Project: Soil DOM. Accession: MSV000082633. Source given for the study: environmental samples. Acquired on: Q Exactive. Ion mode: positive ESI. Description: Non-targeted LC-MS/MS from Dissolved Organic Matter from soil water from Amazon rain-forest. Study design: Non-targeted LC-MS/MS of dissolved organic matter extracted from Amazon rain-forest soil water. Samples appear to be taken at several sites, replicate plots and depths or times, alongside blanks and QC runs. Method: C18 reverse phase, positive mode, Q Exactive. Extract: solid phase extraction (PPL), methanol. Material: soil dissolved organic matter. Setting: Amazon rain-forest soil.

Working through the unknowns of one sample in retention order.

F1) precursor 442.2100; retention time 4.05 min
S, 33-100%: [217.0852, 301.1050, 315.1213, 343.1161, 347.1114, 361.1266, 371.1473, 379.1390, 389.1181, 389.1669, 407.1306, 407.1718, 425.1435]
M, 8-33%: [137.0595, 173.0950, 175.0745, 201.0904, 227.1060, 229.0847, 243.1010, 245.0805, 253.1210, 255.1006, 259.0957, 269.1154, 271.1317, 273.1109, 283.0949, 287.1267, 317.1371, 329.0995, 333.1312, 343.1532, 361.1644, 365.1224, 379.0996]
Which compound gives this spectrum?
Likely calcium adduct ion: CaC17H39N2O6Cl+. Estimated probability 0.62.

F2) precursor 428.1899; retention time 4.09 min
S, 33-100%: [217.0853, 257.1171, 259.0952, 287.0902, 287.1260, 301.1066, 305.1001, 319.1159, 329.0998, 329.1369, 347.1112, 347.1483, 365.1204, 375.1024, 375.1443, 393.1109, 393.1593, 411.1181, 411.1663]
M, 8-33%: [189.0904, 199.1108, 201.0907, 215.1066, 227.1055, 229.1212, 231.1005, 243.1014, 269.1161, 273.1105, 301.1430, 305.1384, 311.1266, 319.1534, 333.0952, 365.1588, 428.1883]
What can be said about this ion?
Likely formula C20H26O9 ([M+NH4]+, ion C20H30NO9+). Estimated probability 0.94.
Peak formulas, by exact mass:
m/z 428.1883 precursor
m/z 365.1588 C19H25O7+
m/z 365.1204 C18H21O8+
m/z 347.1483 C19H23O6+
m/z 347.1112 C18H19O7+
m/z 333.0952 C17H17O7+
m/z 329.1369 C19H21O5+
m/z 329.0998 C18H17O6+
m/z 319.1534 C18H23O5+
m/z 319.1159 C17H19O6+
m/z 311.1266 C19H19O4+
m/z 305.1384 C17H21O5+
m/z 301.1430 C18H21O4+
m/z 301.1066 C17H17O5+
m/z 287.1260 C17H19O4+
m/z 269.1161 C17H17O3+
m/z 231.1005 C14H15O3+
m/z 229.1212 C15H17O2+
m/z 227.1055 C15H15O2+
m/z 217.0853 C13H13O3+
m/z 215.1066 C14H15O2+
m/z 201.0907 C13H13O2+
m/z 199.1108 C14H15O+
m/z 189.0904 C12H13O2+

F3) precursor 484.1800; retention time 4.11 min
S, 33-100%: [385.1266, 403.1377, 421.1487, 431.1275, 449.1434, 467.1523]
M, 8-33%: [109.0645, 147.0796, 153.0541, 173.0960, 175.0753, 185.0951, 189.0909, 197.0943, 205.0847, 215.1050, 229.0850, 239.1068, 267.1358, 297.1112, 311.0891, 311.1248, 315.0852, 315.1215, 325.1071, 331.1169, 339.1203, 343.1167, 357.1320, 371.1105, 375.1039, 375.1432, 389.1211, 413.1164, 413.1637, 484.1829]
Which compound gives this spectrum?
Best ion formula, uncertain: C22H30NO11+. Estimated probability 0.84.
Structure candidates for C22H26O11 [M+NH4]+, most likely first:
14% CC(=O)OC1C(=O)OC2CC3C(C)=CC(=O)C(O)C3(C)C3C4(O)OCC23C1(O)C1(CO1)C4O
86% other
Peak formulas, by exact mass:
m/z 484.1829 precursor
m/z 467.1523 C22H27O11+
m/z 449.1434 C22H25O10+
m/z 421.1487 C21H25O9+
m/z 403.1377 C21H23O8+
m/z 389.1211 C20H21O8+
m/z 385.1266 C21H21O7+
m/z 375.1432 C20H23O7+
m/z 371.1105 C20H19O7+
m/z 357.1320 C20H21O6+
m/z 343.1167 C19H19O6+
m/z 339.1203 C20H19O5+
m/z 331.1169 C18H19O6+
m/z 325.1071 C19H17O5+
m/z 315.1215 C18H19O5+
m/z 267.1358 C18H19O2+
m/z 229.0850 C14H13O3+
m/z 215.1050 C14H15O2+
m/z 205.0847 C12H13O3+
m/z 189.0909 C12H13O2+
m/z 185.0951 C13H13O+
m/z 175.0753 C11H11O2+
m/z 173.0960 C12H13O+
m/z 153.0541 C8H9O3+
m/z 147.0796 C10H11O+
m/z 109.0645 C7H9O+

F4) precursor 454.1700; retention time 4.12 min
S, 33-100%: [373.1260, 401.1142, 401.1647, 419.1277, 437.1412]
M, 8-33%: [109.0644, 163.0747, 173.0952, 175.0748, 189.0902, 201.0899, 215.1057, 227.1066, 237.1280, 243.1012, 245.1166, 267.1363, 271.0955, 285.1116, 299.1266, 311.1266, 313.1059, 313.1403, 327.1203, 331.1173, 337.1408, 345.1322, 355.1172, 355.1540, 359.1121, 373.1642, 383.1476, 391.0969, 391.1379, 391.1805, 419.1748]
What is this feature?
Likely formula C21H24O10 ([M+NH4]+, ion C21H28NO10+). A better scan would help confirm this. Estimated probability 0.81.
Peak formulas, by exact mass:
m/z 437.1412 C21H25O10+
m/z 391.1379 C20H23O8+
m/z 373.1260 C20H21O7+
m/z 359.1121 C19H19O7+
m/z 355.1172 C20H19O6+
m/z 345.1322 C19H21O6+
m/z 331.1173 C18H19O6+
m/z 327.1203 C19H19O5+
m/z 313.1059 C18H17O5+
m/z 311.1266 C19H19O4+
m/z 299.1266 C18H19O4+
m/z 285.1116 C17H17O4+
m/z 271.0955 C16H15O4+
m/z 267.1363 C18H19O2+
m/z 245.1166 C15H17O3+
m/z 243.1012 C15H15O3+
m/z 227.1066 C15H15O2+
m/z 215.1057 C14H15O2+
m/z 201.0899 C13H13O2+
m/z 189.0902 C12H13O2+
m/z 175.0748 C11H11O2+
m/z 173.0952 C12H13O+
m/z 163.0747 C10H11O2+
m/z 109.0644 C7H9O+

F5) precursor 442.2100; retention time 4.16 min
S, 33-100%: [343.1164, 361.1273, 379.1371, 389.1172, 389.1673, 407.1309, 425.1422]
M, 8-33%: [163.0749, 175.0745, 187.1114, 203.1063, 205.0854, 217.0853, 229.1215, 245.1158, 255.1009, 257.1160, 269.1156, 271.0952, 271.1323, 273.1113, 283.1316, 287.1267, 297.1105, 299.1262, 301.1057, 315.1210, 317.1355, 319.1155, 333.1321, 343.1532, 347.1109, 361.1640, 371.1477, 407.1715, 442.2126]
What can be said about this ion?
Likely calcium adduct ion: CaC17H39N2O6Cl+. Estimated probability 0.57.

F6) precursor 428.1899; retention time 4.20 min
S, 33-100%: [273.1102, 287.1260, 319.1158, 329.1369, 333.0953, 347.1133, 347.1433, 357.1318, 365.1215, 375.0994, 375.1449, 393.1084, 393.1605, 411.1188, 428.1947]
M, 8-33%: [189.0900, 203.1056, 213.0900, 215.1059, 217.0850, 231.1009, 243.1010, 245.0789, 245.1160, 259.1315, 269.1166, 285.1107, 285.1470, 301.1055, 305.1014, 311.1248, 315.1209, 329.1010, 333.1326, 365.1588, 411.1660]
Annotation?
Likely formula C20H26O9 ([M+NH4]+, ion C20H30NO9+). A better scan would help confirm this. Estimated probability 0.89.
Peak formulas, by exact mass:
m/z 428.1947 precursor
m/z 365.1588 C19H25O7+
m/z 365.1215 C18H21O8+
m/z 357.1318 C20H21O6+
m/z 333.1326 C18H21O6+
m/z 333.0953 C17H17O7+
m/z 329.1369 C19H21O5+
m/z 329.1010 C18H17O6+
m/z 319.1158 C17H19O6+
m/z 315.1209 C18H19O5+
m/z 301.1055 C17H17O5+
m/z 287.1260 C17H19O4+
m/z 285.1470 C18H21O3+
m/z 285.1107 C17H17O4+
m/z 269.1166 C17H17O3+
m/z 259.1315 C16H19O3+
m/z 245.1160 C15H17O3+
m/z 231.1009 C14H15O3+
m/z 217.0850 C13H13O3+
m/z 215.1059 C14H15O2+
m/z 213.0900 C14H13O2+
m/z 203.1056 C13H15O2+
m/z 189.0900 C12H13O2+

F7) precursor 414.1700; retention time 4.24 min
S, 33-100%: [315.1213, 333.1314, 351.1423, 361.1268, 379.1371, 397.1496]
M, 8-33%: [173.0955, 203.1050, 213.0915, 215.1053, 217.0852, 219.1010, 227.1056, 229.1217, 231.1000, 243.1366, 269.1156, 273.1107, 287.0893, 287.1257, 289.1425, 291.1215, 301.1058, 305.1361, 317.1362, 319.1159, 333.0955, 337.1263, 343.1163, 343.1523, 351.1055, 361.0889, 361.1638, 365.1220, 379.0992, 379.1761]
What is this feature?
Reads as metal adduct ion. A better scan would help confirm this. Estimated probability 0.62.

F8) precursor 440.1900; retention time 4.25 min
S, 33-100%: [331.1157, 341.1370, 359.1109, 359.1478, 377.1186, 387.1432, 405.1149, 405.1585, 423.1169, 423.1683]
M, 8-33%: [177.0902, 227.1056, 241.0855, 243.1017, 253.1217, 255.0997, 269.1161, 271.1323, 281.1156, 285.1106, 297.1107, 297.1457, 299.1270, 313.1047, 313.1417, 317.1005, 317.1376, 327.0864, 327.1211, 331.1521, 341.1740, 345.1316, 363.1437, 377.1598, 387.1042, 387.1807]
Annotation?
Likely formula C21H26O9 ([M+NH4]+, ion C21H30NO9+). Estimated probability 0.92.
Peak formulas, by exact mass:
m/z 387.1432 C21H23O7+
m/z 363.1437 C19H23O7+
m/z 359.1478 C20H23O6+
m/z 359.1109 C19H19O7+
m/z 345.1316 C19H21O6+
m/z 341.1370 C20H21O5+
m/z 331.1521 C19H23O5+
m/z 331.1157 C18H19O6+
m/z 327.1211 C19H19O5+
m/z 327.0864 C18H15O6+
m/z 317.1376 C18H21O5+
m/z 313.1417 C19H21O4+
m/z 313.1047 C18H17O5+
m/z 299.1270 C18H19O4+
m/z 297.1107 C18H17O4+
m/z 281.1156 C18H17O3+
m/z 271.1323 C17H19O3+
m/z 243.1017 C15H15O3+
m/z 241.0855 C15H13O3+
m/z 227.1056 C15H15O2+
m/z 177.0902 C11H13O2+

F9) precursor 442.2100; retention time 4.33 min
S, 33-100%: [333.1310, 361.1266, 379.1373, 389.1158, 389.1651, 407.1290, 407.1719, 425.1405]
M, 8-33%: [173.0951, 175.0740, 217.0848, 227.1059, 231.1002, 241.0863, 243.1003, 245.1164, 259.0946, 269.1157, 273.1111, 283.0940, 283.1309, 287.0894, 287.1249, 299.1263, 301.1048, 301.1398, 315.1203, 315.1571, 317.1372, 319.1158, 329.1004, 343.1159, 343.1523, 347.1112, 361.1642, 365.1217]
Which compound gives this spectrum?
Likely calcium adduct ion: CaC17H39N2O6Cl+. Estimated probability 0.62.

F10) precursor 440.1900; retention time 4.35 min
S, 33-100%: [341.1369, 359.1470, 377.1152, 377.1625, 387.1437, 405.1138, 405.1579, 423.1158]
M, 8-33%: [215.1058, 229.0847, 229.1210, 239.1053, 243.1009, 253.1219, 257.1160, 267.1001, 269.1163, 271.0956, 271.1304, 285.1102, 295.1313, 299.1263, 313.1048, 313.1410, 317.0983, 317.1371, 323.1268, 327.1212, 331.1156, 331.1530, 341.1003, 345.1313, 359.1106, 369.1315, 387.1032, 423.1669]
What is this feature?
Likely formula C21H26O9 ([M+NH4]+, ion C21H30NO9+). Estimated probability 0.92.
Peak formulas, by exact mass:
m/z 387.1437 C21H23O7+
m/z 369.1315 C21H21O6+
m/z 359.1470 C20H23O6+
m/z 359.1106 C19H19O7+
m/z 345.1313 C19H21O6+
m/z 341.1369 C20H21O5+
m/z 341.1003 C19H17O6+
m/z 331.1530 C19H23O5+
m/z 331.1156 C18H19O6+
m/z 327.1212 C19H19O5+
m/z 323.1268 C20H19O4+
m/z 317.1371 C18H21O5+
m/z 313.1410 C19H21O4+
m/z 313.1048 C18H17O5+
m/z 299.1263 C18H19O4+
m/z 295.1313 C19H19O3+
m/z 257.1160 C16H17O3+
m/z 243.1009 C15H15O3+
m/z 239.1053 C16H15O2+
m/z 229.1210 C15H17O2+
m/z 229.0847 C14H13O3+
m/z 215.1058 C14H15O2+

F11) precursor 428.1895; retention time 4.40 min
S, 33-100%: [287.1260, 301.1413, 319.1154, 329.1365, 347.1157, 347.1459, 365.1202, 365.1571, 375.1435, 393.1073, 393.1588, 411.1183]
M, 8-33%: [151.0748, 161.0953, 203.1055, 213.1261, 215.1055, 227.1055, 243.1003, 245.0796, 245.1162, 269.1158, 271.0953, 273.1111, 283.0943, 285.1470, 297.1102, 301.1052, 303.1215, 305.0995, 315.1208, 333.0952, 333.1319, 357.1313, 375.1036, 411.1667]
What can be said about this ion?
Likely formula C20H26O9 ([M+NH4]+, ion C20H30NO9+). Estimated probability 0.94.
Peak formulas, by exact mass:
m/z 375.1435 C20H23O7+
m/z 365.1571 C19H25O7+
m/z 365.1202 C18H21O8+
m/z 357.1313 C20H21O6+
m/z 333.1319 C18H21O6+
m/z 333.0952 C17H17O7+
m/z 329.1365 C19H21O5+
m/z 319.1154 C17H19O6+
m/z 315.1208 C18H19O5+
m/z 303.1215 C17H19O5+
m/z 301.1413 C18H21O4+
m/z 301.1052 C17H17O5+
m/z 297.1102 C18H17O4+
m/z 287.1260 C17H19O4+
m/z 285.1470 C18H21O3+
m/z 283.0943 C17H15O4+
m/z 269.1158 C17H17O3+
m/z 245.1162 C15H17O3+
m/z 227.1055 C15H15O2+
m/z 215.1055 C14H15O2+
m/z 213.1261 C15H17O+
m/z 203.1055 C13H15O2+
m/z 161.0953 C11H13O+
m/z 151.0748 C9H11O2+

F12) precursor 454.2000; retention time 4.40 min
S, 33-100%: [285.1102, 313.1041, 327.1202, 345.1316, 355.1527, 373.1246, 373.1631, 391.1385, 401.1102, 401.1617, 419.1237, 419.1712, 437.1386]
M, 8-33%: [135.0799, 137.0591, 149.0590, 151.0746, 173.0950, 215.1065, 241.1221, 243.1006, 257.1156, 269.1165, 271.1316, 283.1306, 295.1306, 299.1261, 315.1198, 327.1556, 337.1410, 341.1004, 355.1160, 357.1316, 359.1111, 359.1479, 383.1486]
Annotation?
By mass alone: 135.0799 C9H11O+.

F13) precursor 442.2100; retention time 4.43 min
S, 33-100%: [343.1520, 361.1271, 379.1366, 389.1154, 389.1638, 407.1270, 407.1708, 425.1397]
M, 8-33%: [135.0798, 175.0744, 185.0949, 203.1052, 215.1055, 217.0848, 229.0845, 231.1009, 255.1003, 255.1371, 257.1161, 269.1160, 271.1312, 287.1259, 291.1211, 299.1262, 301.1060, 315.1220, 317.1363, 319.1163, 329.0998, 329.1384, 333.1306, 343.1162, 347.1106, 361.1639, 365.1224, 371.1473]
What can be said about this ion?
Likely calcium adduct ion: CaC17H39N2O6Cl+. Estimated probability 0.57.

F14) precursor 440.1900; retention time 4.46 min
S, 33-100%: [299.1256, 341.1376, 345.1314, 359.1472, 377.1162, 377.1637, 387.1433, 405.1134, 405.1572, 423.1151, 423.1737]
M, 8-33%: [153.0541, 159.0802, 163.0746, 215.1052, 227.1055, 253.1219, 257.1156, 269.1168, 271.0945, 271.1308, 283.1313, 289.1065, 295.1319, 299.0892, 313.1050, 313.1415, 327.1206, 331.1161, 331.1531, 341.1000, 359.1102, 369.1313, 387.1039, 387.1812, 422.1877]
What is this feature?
Likely formula C21H26O9 ([M+NH4]+, ion C21H30NO9+). Estimated probability 0.91.
Peak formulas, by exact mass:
m/z 387.1433 C21H23O7+
m/z 369.1313 C21H21O6+
m/z 359.1472 C20H23O6+
m/z 359.1102 C19H19O7+
m/z 345.1314 C19H21O6+
m/z 341.1376 C20H21O5+
m/z 341.1000 C19H17O6+
m/z 331.1531 C19H23O5+
m/z 331.1161 C18H19O6+
m/z 327.1206 C19H19O5+
m/z 313.1415 C19H21O4+
m/z 313.1050 C18H17O5+
m/z 299.1256 C18H19O4+
m/z 295.1319 C19H19O3+
m/z 289.1065 C16H17O5+
m/z 283.1313 C18H19O3+
m/z 271.1308 C17H19O3+
m/z 257.1156 C16H17O3+
m/z 227.1055 C15H15O2+
m/z 215.1052 C14H15O2+
m/z 163.0746 C10H11O2+
m/z 159.0802 C11H11O+
m/z 153.0541 C8H9O3+

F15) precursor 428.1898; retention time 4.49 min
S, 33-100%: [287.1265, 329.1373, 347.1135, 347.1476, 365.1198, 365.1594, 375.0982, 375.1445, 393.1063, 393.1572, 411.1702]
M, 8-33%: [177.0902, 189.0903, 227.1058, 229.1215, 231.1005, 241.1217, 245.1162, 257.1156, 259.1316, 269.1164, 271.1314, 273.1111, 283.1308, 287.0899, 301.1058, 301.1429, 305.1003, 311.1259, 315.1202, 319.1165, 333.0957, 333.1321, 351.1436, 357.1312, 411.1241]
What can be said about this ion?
Likely formula C20H26O9 ([M+NH4]+, ion C20H30NO9+). Estimated probability 0.95.
Peak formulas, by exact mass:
m/z 365.1594 C19H25O7+
m/z 357.1312 C20H21O6+
m/z 351.1436 C18H23O7+
m/z 347.1476 C19H23O6+
m/z 333.1321 C18H21O6+
m/z 333.0957 C17H17O7+
m/z 329.1373 C19H21O5+
m/z 319.1165 C17H19O6+
m/z 315.1202 C18H19O5+
m/z 311.1259 C19H19O4+
m/z 301.1429 C18H21O4+
m/z 301.1058 C17H17O5+
m/z 287.1265 C17H19O4+
m/z 283.1308 C18H19O3+
m/z 271.1314 C17H19O3+
m/z 269.1164 C17H17O3+
m/z 259.1316 C16H19O3+
m/z 245.1162 C15H17O3+
m/z 231.1005 C14H15O3+
m/z 229.1215 C15H17O2+
m/z 227.1058 C15H15O2+
m/z 189.0903 C12H13O2+
m/z 177.0902 C11H13O2+

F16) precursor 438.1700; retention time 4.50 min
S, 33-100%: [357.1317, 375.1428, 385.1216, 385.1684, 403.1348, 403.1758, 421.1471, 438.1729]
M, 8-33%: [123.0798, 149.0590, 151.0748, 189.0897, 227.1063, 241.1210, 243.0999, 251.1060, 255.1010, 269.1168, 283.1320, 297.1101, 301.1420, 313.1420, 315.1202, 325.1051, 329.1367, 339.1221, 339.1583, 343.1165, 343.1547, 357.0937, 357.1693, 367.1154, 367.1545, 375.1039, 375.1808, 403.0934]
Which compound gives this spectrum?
Best ion formula, uncertain: C19H29NNaO9+. This ion alone may not settle the call. Estimated probability 0.66.
Peak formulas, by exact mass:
m/z 438.1729 precursor
m/z 421.1471 C19H26NaO9+
m/z 343.1165 C19H19O6+
m/z 301.1420 C18H21O4+
m/z 297.1101 C18H17O4+
m/z 283.1320 C18H19O3+
m/z 269.1168 C17H17O3+
m/z 255.1010 C16H15O3+
m/z 251.1060 C17H15O2+
m/z 241.1210 C16H17O2+
m/z 227.1063 C15H15O2+
m/z 189.0897 C12H13O2+
m/z 151.0748 C9H11O2+
m/z 149.0590 C9H9O2+
m/z 123.0798 C8H11O+
